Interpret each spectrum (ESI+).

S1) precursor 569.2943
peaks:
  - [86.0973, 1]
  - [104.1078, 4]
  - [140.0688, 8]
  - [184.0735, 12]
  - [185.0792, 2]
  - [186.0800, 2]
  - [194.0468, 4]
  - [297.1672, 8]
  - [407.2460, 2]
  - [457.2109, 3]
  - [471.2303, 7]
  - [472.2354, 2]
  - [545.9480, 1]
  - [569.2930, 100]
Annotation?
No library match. Formula: undetermined. By mass alone: 104.1078 C5H14NO+, 86.0973 C5H12N+. Commonly read as 104.1078 (choline), though other structures fit. tR 230 s.

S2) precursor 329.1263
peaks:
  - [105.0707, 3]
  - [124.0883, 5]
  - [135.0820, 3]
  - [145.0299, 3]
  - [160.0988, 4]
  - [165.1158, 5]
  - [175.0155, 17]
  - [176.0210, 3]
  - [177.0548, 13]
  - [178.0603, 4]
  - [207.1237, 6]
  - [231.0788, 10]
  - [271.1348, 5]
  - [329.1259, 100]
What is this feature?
Tentatively O=C(C=Cc1ccc(O)cc1)NCCc1c[nH]c2ccccc12 (C19H18N2O2, [M+Na]+). Another ion of the same compound would help confirm this. tR 230 s.
Annotated peaks: 105.0707 C8H9+; 160.0988 C10H12N2+•; 177.0548 C11H8NNa+•; 271.1348 C18H18NNa+•; 329.1259 C19H18N2NaO2+ (precursor)

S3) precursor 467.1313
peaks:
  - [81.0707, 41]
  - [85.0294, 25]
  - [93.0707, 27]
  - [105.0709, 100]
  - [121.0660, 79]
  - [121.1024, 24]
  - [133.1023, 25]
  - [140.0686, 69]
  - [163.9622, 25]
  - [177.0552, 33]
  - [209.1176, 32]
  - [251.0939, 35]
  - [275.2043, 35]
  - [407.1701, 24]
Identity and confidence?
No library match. Formula: undetermined. By mass alone: 133.1023 C10H13+, 121.1024 C9H13+, 121.0660 C8H9O+, 105.0709 C8H9+, 93.0707 C7H9+, 85.0294 C4H5O2+, 81.0707 C6H9+. tR 231 s.

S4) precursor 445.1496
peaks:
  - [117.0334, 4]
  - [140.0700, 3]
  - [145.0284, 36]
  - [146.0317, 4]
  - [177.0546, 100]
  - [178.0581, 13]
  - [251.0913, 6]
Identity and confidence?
Tentatively Diferuloyl glycerol, COc1cc(C=CC(=O)OCC(O)COC(=O)C=Cc2ccc(O)c(OC)c2)ccc1O (C23H24O9, [M+H]+). Likely class: Cinnamic acids and derivatives. tR 231 s.
Structure candidates for C23H24O9 [M+H]+, most likely first: Diferuloyl glycerol, COc1cc(C=CC(=O)OCC(O)COC(=O)C=Cc2ccc(O)c(OC)c2)ccc1O: 61%; 1,2-diferuloyl-glycerol, COc1cc(C=CC(=O)OCC(CO)OC(=O)C=Cc2ccc(O)c(OC)c2)ccc1O: 26%; other: 13%
Annotated peaks: 117.0334 C8H5O+; 145.0284 C9H5O2+; 177.0546 C10H9O3+; 251.0913 C13H15O5+ (loss of C10H10O4)

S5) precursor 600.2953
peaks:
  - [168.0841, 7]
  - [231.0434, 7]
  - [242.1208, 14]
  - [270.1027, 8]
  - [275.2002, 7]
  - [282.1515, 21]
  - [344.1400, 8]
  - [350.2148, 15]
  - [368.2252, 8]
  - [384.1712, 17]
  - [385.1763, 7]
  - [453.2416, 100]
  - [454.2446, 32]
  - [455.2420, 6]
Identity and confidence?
Best ion formula, uncertain: C28H46N3O9S+. A better scan would help confirm this. tR 232 s.
Annotated peaks: 168.0841 C9H14NS+; 242.1208 C12H20NO2S+; 275.2002 C18H27O2+; 282.1515 C15H24NO2S+

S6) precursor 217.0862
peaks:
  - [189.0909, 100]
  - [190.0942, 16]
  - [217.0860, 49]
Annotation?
Best ion formula, uncertain: C13H13O3+. tR 232 s.
Annotated peaks: 189.0909 C12H13O2+ (loss of CO); 217.0860 C13H13O3+ (precursor)

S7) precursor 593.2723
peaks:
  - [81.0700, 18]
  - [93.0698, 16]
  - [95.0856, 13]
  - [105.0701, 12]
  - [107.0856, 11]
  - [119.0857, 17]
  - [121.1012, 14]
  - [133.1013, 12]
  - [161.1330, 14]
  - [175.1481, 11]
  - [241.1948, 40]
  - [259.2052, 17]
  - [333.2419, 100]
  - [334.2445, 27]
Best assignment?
Probably LPI 18:4, C27H45O12P, as [M+H]+. tR 232 s.
Annotated peaks: 81.0700 C6H9+; 93.0698 C7H9+; 95.0856 C7H11+; 105.0701 C8H9+; 107.0856 C8H11+; 119.0857 C9H11+; 121.1012 C9H13+; 133.1013 C10H13+; 161.1330 C12H17+; 175.1481 C13H19+; 241.1948 C18H25+; 259.2052 C18H27O+; 333.2419 C21H33O3+

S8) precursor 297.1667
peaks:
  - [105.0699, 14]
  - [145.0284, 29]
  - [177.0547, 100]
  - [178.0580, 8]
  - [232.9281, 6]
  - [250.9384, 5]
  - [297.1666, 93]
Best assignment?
Likely inorganic or metal-containing ion. A better scan would help confirm this. tR 232 s.

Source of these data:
Organism: Zea mays with Bacillus subtilis
Mass spectrometer: Q-Exactive
Preparation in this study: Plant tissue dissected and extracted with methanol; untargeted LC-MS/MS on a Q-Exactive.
Extract: methanol
Material: corn plant tissue
Treatment: Bacillus subtilis inoculation
Study: Corn-Bacillus Interaction V
Keywords: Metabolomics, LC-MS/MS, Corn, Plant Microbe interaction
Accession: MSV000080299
